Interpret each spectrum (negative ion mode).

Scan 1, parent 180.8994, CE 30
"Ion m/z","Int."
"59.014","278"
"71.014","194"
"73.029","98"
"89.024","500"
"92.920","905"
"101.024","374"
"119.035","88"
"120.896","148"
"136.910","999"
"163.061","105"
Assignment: Precursor loses CO2 to 136.910. The spectrum may be mixed. Observed at 1.3 min.

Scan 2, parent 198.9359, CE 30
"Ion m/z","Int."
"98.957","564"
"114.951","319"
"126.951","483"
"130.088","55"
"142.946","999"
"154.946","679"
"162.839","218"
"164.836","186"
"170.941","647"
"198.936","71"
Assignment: Likely inorganic or metal-containing ion. Observed at 1.3 min.

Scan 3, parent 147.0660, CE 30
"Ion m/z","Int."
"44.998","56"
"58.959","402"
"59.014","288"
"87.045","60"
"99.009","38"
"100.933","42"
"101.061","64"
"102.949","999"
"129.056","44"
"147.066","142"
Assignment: The ion is C6H11O4-. Much of the strong signal is not assigned to this ion. The spectrum may be mixed. Observed at 1.3 min.

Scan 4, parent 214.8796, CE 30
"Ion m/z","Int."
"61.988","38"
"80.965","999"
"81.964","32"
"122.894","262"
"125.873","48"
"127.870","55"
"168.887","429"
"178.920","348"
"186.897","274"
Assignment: Likely inorganic or metal-containing ion. The spectrum may be mixed. Observed at 1.3 min.

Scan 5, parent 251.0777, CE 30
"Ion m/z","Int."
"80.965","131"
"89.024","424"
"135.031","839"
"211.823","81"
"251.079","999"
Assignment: The ion is C10H11N4O4-. A better scan would help confirm this. Observed at 1.3 min.
Assigned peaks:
89.024: C3H5O3-
135.031: C5H3N4O-
251.079: precursor

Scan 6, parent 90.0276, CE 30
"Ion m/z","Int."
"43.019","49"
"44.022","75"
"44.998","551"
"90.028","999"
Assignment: The ion is C3H5O3-. The selected precursor is its M+1 isotope peak. Observed at 1.3 min.

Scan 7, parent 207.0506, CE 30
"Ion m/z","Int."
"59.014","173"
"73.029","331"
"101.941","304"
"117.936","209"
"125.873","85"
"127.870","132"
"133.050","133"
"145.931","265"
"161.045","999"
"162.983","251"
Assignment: The ion is C7H11O7-. A better scan would help confirm this. Observed at 1.3 min.
Assigned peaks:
59.014: C2H3O2-
73.029: C3H5O2-
133.050: C5H9O4- loss of C2H2O3
161.045: C6H9O5- loss of CH2O2

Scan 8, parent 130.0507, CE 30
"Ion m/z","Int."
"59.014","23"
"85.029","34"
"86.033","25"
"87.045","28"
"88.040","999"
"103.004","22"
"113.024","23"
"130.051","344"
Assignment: The ion is C5H8NO3-. Likely class: Carboxylic acids and derivatives. A better scan would help confirm this. Observed at 1.3 min.
Assigned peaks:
88.040: C3H6NO2- loss of C2H2O
130.051: precursor

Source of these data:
Organism: Mus musculus
Instrument: Thermo Orbitrap Exploris 120
Study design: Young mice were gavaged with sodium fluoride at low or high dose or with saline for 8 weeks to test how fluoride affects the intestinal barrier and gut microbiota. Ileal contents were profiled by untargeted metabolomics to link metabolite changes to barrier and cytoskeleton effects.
Material: ileal contents
Dose: 24 mg/kg
Extract: 80% methanol-water
Strain: C57BL/6J
Time: 8 weeks
Treatment: sodium fluoride (gavage)
Project: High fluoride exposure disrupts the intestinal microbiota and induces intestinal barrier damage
